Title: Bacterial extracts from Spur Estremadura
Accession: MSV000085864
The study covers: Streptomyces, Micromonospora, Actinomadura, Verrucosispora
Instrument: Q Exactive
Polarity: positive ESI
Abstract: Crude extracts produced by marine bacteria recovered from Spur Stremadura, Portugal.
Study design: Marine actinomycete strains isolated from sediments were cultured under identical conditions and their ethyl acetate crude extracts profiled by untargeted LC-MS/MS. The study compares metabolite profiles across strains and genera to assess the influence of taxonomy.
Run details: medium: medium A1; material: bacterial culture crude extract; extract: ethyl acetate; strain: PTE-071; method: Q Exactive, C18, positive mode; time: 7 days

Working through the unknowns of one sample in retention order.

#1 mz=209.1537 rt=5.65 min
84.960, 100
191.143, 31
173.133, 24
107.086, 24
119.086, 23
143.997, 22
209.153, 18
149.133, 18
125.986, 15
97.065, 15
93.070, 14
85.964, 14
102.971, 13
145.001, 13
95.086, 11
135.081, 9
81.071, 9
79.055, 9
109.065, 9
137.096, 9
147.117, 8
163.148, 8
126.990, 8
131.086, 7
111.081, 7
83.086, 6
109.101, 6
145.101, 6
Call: Mass differences fit H2O to 191.143, 2 H2O to 173.133, C2H4O2 to 149.133. The ion is C13H21O2+.

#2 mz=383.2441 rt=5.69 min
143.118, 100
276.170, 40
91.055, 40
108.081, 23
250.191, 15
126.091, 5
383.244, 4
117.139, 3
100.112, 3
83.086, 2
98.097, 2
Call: Likely 1-benzyl-3-[6-(benzylcarbamoylamino)hexyl]urea, O=C(NCCCCCCNC(=O)NCc1ccccc1)NCc1ccccc1 (C22H30N4O2, [M+H]+). Class: Benzene and substituted derivatives.
Ranked candidates for C22H30N4O2 [M+H]+: 0.74 1-benzyl-3-[6-(benzylcarbamoylamino)hexyl]urea, O=C(NCCCCCCNC(=O)NCc1ccccc1)NCc1ccccc1; 0.26 other

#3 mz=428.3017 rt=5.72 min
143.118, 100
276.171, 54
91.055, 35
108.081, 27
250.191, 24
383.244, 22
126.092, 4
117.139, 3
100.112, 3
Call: Mass differences fit C2H7N to 383.244. Small ions: 108.081 C7H10N+, 91.055 C7H7+. Possible markers: 91.055 (benzyl or tropylium). No formula scored well. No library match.

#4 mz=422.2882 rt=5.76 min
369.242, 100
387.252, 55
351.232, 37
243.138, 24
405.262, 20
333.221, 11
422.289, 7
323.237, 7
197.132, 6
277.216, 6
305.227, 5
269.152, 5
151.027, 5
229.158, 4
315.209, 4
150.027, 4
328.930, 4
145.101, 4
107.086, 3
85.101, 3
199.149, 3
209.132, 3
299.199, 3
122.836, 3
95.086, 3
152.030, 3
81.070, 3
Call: Mass differences fit NH3 to 405.262, H2O + NH3 to 387.252. Fragment formulas: 387.252 C24H35O4+, 369.242 C24H33O3+. Tentatively 3a-7,12-diketo-cholanic-acid, CC(CCC(=O)O)C1CCC2C3C(=O)CC4CC(O)CCC4(C)C3CC(=O)C12C or a related isomer (C24H36O5, [M+NH4]+). Class: Steroids and steroid derivatives.
Ranked candidates for C24H36O5 [M+NH4]+: 0.46 3a-7,12-diketo-cholanic-acid, CC(CCC(=O)O)C1CCC2C3C(=O)CC4CC(O)CCC4(C)C3CC(=O)C12C; 0.54 other

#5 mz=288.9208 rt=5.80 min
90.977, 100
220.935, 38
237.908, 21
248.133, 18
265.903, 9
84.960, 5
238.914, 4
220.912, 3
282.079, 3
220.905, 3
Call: Reads as inorganic or metal-containing ion.

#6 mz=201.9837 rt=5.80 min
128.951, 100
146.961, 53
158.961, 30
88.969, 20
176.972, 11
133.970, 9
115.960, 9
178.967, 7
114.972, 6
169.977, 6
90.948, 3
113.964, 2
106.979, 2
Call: Reads as inorganic or metal-containing ion.

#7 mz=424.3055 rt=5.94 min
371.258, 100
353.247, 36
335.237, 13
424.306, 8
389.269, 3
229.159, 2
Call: Likely 3-Dehydrocholic acid, CC(CCC(=O)O)C1CCC2C3C(O)CC4CC(=O)CCC4(C)C3CC(O)C12C or a close isomer (C24H38O5, [M+NH4]+). Class: Steroids and steroid derivatives.
Ranked candidates for C24H38O5 [M+NH4]+: 0.29 3-Dehydrocholic acid, CC(CCC(=O)O)C1CCC2C3C(O)CC4CC(=O)CCC4(C)C3CC(O)C12C; 0.71 other

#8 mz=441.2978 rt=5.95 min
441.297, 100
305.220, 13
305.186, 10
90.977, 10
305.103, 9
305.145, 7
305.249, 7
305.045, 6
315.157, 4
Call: Ion formula probably C26H42NaO4+. A better scan would help confirm this.
